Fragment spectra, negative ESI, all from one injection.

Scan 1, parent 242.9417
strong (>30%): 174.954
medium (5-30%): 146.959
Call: Reads as inorganic or metal-containing ion. This scan alone may not settle the call. Confidence 0.78. Retention 441 s. Energy setting: 25.

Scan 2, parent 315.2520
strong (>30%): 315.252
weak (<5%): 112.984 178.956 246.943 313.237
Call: Ion formula C18H35O4-; adduct and structure open. This scan alone may not settle the call. Retention 438 s. Energy setting: 25.

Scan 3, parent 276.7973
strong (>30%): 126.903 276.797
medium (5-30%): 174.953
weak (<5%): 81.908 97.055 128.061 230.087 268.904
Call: Reads as inorganic or metal-containing ion. Confidence 0.65. Retention 437 s. Energy setting: 25.

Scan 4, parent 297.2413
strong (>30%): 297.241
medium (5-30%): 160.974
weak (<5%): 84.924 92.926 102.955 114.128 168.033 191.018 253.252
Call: Tentative composition C18H33O3-. Retention 442 s. Energy setting: 25.

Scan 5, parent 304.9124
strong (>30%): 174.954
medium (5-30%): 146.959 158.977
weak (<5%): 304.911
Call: Reads as inorganic or metal-containing ion. This scan alone may not settle the call. Confidence 0.78. Retention 440 s. Energy setting: 25.

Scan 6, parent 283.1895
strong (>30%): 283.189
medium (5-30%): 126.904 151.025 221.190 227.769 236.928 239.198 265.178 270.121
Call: Ion formula C16H27O4-; adduct and structure open. This scan alone may not settle the call. Retention 437 s. Energy setting: 25.

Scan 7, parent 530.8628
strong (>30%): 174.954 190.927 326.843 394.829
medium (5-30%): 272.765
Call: Reads as inorganic or metal-containing ion. Confidence 0.80. Retention 440 s. Energy setting: 25.

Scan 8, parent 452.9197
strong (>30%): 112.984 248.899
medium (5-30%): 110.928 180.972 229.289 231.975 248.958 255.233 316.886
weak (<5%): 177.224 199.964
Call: Reads as inorganic or metal-containing ion. Confidence 0.80. Retention 441 s. Energy setting: 25.

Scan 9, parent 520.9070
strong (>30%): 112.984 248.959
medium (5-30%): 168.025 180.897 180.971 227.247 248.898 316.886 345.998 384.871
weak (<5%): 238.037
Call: Reads as inorganic or metal-containing ion. Confidence 0.80. Retention 440 s. Energy setting: 25.

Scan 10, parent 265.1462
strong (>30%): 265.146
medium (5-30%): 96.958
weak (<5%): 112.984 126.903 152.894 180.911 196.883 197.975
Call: Reads as inorganic or metal-containing ion. Confidence 0.80. Retention 440 s. Energy setting: 25.

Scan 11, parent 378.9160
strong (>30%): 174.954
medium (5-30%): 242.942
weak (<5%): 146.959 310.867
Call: Reads as inorganic or metal-containing ion. Confidence 0.80. Retention 438 s. Energy setting: 25.

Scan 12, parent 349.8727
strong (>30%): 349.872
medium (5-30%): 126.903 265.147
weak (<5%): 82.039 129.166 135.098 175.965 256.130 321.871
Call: Reads as inorganic or metal-containing ion. This scan alone may not settle the call. Confidence 0.78. Retention 439 s. Energy setting: 25.

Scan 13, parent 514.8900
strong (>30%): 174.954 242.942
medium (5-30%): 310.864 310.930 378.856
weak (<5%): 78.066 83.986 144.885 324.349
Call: Reads as inorganic or metal-containing ion. Confidence 0.80. Retention 437 s. Energy setting: 25.

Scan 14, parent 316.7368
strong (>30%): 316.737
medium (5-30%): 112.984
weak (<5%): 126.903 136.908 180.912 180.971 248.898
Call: Reads as inorganic or metal-containing ion. Confidence 0.80. The spectrum may be mixed. Retention 437 s. Energy setting: 25.

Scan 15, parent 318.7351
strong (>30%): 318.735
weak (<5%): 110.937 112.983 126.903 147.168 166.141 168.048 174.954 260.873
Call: Reads as inorganic or metal-containing ion. Confidence 0.65. Retention 438 s. Energy setting: 25.

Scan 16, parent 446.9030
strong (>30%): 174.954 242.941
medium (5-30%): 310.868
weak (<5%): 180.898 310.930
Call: Reads as inorganic or metal-containing ion. Confidence 0.80. Retention 437 s. Energy setting: 25.

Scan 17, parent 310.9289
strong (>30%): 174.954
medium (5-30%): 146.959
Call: Reads as inorganic or metal-containing ion. Confidence 0.80. Retention 441 s. Energy setting: 25.

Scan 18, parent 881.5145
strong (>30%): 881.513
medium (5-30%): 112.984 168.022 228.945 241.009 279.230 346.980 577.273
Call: Tentative composition C47H78O13P-. Retention 439 s. Energy setting: 25.

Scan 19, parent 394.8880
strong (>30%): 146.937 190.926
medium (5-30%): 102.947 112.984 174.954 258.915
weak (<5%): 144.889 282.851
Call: Reads as inorganic or metal-containing ion. Confidence 0.80. Retention 439 s. Energy setting: 25.

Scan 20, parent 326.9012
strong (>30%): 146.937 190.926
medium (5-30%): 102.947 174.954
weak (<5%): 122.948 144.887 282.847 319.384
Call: Reads as inorganic or metal-containing ion. Confidence 0.80. Retention 441 s. Energy setting: 25.

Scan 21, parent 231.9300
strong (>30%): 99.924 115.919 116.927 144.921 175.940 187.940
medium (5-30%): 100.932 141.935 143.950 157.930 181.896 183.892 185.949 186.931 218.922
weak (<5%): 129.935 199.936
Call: Reads as inorganic or metal-containing ion. Confidence 0.80. Retention 437 s. Energy setting: 25.

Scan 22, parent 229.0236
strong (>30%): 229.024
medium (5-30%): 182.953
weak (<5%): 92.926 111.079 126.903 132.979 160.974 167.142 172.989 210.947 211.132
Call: Reads as inorganic or metal-containing ion. Confidence 0.80. Retention 439 s. Energy setting: 25.

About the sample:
Organism or sample type: Mus musculus
Acquired on: Thermo Q Exactive Plus Orbitrap
Material: liver
Time: 16 weeks
Method: negative mode, reversed phase C18
Genotype: LBP overexpression knock-in (LBP KI/KI)
Treatment: normal diet
This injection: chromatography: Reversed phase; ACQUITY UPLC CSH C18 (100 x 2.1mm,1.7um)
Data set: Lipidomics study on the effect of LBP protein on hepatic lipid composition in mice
